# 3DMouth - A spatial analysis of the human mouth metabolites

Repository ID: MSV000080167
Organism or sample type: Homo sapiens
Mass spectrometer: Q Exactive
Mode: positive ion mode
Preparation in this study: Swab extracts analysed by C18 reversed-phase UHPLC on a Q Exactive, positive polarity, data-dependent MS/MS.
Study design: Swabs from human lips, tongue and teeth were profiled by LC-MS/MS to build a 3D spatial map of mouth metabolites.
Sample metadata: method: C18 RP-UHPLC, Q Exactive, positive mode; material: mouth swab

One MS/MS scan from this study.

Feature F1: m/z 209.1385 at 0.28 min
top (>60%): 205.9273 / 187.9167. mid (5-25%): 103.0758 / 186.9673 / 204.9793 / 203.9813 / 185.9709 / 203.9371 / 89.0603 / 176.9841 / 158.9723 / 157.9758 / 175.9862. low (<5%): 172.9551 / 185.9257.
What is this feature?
The ion is C9H21O5+. Some main peaks are unassigned, so the spectrum may be mixed.
